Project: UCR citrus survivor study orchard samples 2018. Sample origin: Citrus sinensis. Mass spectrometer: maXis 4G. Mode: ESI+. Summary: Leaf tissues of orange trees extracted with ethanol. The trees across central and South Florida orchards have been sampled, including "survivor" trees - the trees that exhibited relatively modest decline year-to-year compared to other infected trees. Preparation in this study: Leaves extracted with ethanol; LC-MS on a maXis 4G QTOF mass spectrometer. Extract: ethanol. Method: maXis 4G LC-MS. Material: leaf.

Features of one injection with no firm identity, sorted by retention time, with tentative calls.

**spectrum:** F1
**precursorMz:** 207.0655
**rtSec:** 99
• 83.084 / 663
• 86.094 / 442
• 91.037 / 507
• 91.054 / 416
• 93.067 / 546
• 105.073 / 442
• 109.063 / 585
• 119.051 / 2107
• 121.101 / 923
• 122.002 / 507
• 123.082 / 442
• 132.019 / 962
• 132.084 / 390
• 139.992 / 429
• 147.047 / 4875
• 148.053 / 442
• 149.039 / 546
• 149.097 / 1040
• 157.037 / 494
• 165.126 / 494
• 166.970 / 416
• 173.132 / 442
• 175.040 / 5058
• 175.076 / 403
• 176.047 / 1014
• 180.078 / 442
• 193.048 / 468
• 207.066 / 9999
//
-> Ion formula C11H11O4+; adduct and structure open.

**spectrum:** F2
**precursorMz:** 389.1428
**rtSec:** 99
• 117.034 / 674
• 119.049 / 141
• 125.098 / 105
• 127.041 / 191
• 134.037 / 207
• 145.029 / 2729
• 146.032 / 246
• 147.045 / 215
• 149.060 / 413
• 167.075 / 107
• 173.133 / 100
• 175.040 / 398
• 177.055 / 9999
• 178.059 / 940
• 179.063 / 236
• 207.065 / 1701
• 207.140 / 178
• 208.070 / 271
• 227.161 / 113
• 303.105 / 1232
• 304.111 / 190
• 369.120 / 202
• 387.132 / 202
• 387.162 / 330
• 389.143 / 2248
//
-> Tentative composition C15H26NaO10+.
Fragment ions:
  117.034 C8H5O+
  145.029 C9H5O2+
  149.060 C9H9O2+
  177.055 C10H9O3+
  207.065 C11H11O4+
  303.105 C11H20NaO8+
  389.143 C15H26NaO10+ precursor

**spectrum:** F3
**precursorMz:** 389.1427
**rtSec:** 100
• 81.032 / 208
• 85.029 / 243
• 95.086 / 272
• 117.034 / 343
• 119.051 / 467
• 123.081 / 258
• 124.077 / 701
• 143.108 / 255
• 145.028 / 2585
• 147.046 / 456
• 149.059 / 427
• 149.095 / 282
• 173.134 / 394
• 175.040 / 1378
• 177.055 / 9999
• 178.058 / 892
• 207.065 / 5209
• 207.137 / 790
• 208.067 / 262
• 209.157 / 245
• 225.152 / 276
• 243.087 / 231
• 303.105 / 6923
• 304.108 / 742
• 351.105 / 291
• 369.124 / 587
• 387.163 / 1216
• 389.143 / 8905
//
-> Tentative composition C15H26NaO10+.
Fragment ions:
  145.028 C9H5O2+
  175.040 C10H7O3+
  177.055 C10H9O3+
  207.065 C11H11O4+
  303.105 C11H20NaO8+
  389.143 C15H26NaO10+ precursor

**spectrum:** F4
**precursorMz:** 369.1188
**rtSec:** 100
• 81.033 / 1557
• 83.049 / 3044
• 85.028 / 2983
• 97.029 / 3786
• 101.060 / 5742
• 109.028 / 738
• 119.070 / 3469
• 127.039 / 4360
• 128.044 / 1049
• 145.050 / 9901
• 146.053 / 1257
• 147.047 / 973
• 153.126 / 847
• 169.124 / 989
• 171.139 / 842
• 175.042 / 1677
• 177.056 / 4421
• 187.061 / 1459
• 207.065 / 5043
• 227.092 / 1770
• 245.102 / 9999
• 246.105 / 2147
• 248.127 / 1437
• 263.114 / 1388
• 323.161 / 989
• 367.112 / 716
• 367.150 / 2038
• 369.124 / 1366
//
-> Ion formula C17H21O9+; adduct and structure open. A better scan would help confirm this.
Fragment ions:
  81.033 C5H5O+
  83.049 C5H7O+
  85.028 C4H5O2+
  97.029 C5H5O2+
  101.060 C5H9O2+
  109.028 C6H5O2+
  119.070 C5H11O3+
  127.039 C6H7O3+
  145.050 C6H9O4+
  177.056 C10H9O3+
  187.061 C8H11O5+
  207.065 C11H11O4+
  227.092 C11H15O5+
  245.102 C11H17O6+

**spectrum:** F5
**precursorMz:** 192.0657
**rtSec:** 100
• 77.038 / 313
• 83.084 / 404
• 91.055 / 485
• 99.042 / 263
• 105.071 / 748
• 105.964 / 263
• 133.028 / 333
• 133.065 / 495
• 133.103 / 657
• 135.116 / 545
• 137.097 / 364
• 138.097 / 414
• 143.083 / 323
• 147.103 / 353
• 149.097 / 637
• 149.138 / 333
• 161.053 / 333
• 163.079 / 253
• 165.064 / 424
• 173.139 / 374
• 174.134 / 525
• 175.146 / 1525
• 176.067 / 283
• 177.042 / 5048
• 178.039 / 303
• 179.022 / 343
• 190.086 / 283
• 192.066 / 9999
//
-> Tentative composition C10H10NO3+.
Fragment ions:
  77.038 C6H5+
  133.065 C9H9O+
  177.042 C9H7NO3+•
  192.066 C10H10NO3+ precursor

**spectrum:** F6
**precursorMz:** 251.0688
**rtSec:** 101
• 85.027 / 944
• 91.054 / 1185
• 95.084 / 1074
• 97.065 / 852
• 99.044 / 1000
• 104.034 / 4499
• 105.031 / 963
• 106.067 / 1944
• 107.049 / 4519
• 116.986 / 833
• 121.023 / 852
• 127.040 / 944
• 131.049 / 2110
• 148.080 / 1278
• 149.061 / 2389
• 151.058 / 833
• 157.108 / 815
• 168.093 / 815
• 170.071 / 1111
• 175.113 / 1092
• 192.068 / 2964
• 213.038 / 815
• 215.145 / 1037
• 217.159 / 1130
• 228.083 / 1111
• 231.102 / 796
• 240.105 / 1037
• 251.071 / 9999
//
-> Small ions: 127.040 C6H7O3+, 104.034 C3H6NO3+, 97.065 C6H9O+, 91.054 C7H7+. Commonly read as 91.054 (benzyl or tropylium), though other structures fit.

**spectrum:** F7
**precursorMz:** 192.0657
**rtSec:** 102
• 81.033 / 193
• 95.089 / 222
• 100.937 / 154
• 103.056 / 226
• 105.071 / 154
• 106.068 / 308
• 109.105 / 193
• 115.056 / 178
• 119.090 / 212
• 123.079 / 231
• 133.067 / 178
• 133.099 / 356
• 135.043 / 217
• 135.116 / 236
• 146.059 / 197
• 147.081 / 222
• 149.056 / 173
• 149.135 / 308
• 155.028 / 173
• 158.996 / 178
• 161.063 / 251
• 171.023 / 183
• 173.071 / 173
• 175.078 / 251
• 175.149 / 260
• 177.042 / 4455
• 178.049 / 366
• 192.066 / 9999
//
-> C10H10NO3+; most likely C10H9NO3 as [M+H]+. No structure assigned.
Fragment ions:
  81.033 C5H5O+
  146.059 C9H8NO+
  177.042 C9H7NO3+•
  178.049 C9H8NO3+
  192.066 C10H10NO3+ precursor

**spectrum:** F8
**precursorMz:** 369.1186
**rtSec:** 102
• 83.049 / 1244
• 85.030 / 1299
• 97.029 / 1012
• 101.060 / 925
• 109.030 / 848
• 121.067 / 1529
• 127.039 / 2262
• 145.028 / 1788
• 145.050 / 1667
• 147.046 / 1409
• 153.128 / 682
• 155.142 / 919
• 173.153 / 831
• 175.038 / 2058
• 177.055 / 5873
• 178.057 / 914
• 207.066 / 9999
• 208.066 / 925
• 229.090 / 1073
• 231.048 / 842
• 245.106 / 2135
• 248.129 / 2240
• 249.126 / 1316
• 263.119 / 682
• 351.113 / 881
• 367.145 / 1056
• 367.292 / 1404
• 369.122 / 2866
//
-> C17H21O9+; most likely C17H20O9 as [M+H]+. No structure assigned. A better scan would help confirm this.
Fragment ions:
  83.049 C5H7O+
  97.029 C5H5O2+
  101.060 C5H9O2+
  127.039 C6H7O3+
  145.028 C9H5O2+
  145.050 C6H9O4+
  153.128 C10H17O+
  175.038 C10H7O3+
  177.055 C10H9O3+
  207.066 C11H11O4+
  369.122 C17H21O9+ precursor

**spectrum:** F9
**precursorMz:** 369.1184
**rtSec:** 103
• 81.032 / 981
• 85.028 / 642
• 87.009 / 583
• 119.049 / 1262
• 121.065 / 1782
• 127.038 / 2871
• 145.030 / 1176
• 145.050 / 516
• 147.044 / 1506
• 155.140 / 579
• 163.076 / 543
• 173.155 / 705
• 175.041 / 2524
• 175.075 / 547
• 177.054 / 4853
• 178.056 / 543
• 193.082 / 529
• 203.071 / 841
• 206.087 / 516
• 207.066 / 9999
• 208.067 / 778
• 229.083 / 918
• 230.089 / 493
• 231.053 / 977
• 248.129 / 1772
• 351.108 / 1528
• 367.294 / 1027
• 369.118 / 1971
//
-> C17H21O9+; most likely C17H20O9 as [M+H]+. No structure assigned. A better scan would help confirm this.
Fragment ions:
  85.028 C4H5O2+
  119.049 C8H7O+
  121.065 C8H9O+
  145.030 C9H5O2+
  145.050 C6H9O4+
  147.044 C9H7O2+
  163.076 C10H11O2+
  175.075 C11H11O2+
  177.054 C10H9O3+
  203.071 C12H11O3+
  207.066 C11H11O4+
  351.108 C17H19O8+
  369.118 C17H21O9+ precursor

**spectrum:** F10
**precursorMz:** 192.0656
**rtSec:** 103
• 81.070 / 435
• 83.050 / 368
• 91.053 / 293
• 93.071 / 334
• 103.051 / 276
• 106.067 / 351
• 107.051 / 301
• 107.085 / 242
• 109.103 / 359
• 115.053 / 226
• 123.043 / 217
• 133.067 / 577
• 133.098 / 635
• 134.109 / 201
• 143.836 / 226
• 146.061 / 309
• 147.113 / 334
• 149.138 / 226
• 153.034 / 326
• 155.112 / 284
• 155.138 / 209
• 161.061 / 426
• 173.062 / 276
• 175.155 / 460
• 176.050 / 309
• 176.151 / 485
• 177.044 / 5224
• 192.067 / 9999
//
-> Tentative composition C10H10NO3+.

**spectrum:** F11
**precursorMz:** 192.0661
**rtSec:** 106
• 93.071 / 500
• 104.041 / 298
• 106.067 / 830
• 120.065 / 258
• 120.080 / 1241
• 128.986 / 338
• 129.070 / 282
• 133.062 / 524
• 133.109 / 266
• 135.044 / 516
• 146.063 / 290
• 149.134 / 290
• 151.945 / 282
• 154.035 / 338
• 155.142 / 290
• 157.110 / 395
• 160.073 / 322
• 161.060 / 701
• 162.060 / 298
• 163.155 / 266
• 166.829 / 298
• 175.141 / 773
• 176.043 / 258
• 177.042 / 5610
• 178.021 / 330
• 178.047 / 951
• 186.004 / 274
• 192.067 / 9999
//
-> Candidate ion formulas, none certain: C10H10NO3+ (33% of fragment height). Top candidate: [M+H]+ of C10H9NO3. Under C10H10NO3+: peaks explained: 135.044 C8H7O2+, 120.080 C8H10N+, 93.071 C7H9+.

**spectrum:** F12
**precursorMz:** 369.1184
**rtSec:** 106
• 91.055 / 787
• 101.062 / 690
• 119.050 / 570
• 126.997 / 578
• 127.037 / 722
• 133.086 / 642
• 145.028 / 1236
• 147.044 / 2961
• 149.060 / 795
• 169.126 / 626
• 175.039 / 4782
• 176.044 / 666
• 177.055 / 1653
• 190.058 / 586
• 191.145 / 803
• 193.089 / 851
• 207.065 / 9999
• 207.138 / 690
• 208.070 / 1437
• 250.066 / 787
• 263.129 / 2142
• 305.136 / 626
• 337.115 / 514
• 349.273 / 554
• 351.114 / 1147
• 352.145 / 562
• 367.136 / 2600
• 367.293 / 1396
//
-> C17H21O9+; most likely C17H20O9 as [M+H]+. No structure assigned. Likely class: Cinnamic acids and derivatives.
Fragment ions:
  91.055 C7H7+
  119.050 C8H7O+
  133.086 C6H13O3+
  145.028 C9H5O2+
  147.044 C9H7O2+
  149.060 C9H9O2+
  175.039 C10H7O3+
  177.055 C10H9O3+
  207.065 C11H11O4+
  207.138 C13H19O2+

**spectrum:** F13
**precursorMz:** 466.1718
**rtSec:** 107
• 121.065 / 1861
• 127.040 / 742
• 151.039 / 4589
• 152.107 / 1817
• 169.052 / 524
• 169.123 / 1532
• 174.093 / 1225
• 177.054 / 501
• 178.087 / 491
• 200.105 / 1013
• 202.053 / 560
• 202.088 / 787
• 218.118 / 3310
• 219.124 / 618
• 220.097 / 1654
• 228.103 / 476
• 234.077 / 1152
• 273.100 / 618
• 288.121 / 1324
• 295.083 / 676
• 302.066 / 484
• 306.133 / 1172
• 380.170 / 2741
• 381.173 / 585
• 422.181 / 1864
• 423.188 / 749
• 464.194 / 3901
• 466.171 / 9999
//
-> Mass differences fit CO2 to 422.181, C3H2O3 to 380.170. Small ions: 152.107 C9H14NO+, 121.065 C8H9O+.

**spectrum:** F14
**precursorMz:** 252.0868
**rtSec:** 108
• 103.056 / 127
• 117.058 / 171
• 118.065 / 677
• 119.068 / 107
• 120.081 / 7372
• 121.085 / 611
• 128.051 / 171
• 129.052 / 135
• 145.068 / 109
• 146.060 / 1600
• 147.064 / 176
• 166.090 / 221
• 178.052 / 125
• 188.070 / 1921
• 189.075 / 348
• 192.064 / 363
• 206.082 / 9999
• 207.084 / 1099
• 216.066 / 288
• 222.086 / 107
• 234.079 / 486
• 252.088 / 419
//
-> [M+H]+ of C12H13NO5, probably n-carboxyacetyl-d-phenylalanine, O=C(O)CC(=O)NC(Cc1ccccc1)C(=O)O. Likely class: Carboxylic acids and derivatives.
Ranked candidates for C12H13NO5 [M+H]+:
  n-carboxyacetyl-d-phenylalanine, O=C(O)CC(=O)NC(Cc1ccccc1)C(=O)O (0.74)
  other (0.26)
Fragment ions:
  118.065 C8H8N+
  120.081 C8H10N+ phenylalanine immonium
  146.060 C9H8NO+
  188.070 C11H10NO2+
  206.082 C11H12NO3+
  252.088 C12H14NO5+ precursor

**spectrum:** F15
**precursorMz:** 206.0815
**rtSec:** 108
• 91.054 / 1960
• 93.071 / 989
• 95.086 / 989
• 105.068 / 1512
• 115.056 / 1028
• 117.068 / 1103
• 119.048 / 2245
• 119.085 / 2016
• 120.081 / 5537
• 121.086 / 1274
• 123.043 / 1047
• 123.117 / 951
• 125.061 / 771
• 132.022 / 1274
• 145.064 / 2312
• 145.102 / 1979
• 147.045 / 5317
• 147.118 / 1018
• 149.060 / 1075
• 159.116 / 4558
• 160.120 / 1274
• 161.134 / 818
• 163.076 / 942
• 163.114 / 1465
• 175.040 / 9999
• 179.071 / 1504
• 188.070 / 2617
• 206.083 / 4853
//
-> Ion formula C11H12NO3+; adduct and structure open. A better scan would help confirm this.

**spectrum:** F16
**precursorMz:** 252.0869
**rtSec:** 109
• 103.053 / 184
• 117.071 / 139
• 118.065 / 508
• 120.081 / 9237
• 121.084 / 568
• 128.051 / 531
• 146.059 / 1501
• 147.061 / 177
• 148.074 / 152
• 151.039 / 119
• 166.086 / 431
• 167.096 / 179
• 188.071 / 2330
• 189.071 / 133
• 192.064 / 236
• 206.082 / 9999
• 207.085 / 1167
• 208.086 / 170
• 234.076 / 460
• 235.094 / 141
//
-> [M+H]+ of C12H13NO5, probably n-carboxyacetyl-d-phenylalanine, O=C(O)CC(=O)NC(Cc1ccccc1)C(=O)O. Likely class: Carboxylic acids and derivatives.
Ranked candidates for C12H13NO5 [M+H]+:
  n-carboxyacetyl-d-phenylalanine, O=C(O)CC(=O)NC(Cc1ccccc1)C(=O)O (0.75)
  other (0.25)
Fragment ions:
  118.065 C8H8N+
  120.081 C8H10N+ phenylalanine immonium
  146.059 C9H8NO+
  166.086 C9H12NO2+ (*NC(Cc1ccccc1)C(=O)O)
  188.071 C11H10NO2+
  206.082 C11H12NO3+
  234.076 C12H12NO4+

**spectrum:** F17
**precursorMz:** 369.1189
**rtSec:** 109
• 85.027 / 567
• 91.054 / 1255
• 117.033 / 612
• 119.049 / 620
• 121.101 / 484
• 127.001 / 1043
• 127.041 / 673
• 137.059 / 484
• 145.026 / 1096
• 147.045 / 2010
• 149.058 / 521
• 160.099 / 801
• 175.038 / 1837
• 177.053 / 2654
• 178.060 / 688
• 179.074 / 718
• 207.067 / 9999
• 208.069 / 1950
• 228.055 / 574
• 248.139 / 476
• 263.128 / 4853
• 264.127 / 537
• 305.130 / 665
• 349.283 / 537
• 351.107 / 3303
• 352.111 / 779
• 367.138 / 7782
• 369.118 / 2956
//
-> Tentative composition C17H21O9+.

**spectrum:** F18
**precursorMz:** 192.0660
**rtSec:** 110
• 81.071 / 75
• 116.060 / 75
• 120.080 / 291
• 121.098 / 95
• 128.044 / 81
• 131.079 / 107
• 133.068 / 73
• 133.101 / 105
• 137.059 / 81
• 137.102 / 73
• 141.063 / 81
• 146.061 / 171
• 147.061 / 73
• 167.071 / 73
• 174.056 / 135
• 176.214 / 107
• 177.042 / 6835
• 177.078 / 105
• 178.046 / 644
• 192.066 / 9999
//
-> C10H10NO3+; most likely C10H9NO3 as [M+H]+. No structure assigned. A better scan would help confirm this.
Ranked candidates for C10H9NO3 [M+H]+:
  7-hydroxy-6-methoxy-1H-quinolin-2-one, COc1cc2ccc(O)nc2cc1O (0.06)
  4-hydroxy-8-methoxy-1H-quinolin-2-one, COc1cccc2c(O)cc(=O)[nH]c12 (0.04)
  other (0.90)
Fragment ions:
  120.080 C8H10N+
  177.042 C9H7NO3+•
  192.066 C10H10NO3+ precursor

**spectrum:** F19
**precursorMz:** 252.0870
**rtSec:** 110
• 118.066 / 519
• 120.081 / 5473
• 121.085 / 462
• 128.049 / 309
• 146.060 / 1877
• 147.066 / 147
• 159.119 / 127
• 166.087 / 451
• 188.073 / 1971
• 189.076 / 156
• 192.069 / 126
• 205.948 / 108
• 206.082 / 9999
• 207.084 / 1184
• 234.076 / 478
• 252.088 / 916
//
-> [M+H]+ of C12H13NO5, probably n-carboxyacetyl-d-phenylalanine, O=C(O)CC(=O)NC(Cc1ccccc1)C(=O)O. Likely class: Carboxylic acids and derivatives.
Ranked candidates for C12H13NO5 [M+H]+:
  n-carboxyacetyl-d-phenylalanine, O=C(O)CC(=O)NC(Cc1ccccc1)C(=O)O (0.74)
  other (0.26)
Fragment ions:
  118.066 C8H8N+
  120.081 C8H10N+ phenylalanine immonium
  146.060 C9H8NO+
  166.087 C9H12NO2+ (*NC(Cc1ccccc1)C(=O)O)
  206.082 C11H12NO3+
  234.076 C12H12NO4+
  252.088 C12H14NO5+ precursor
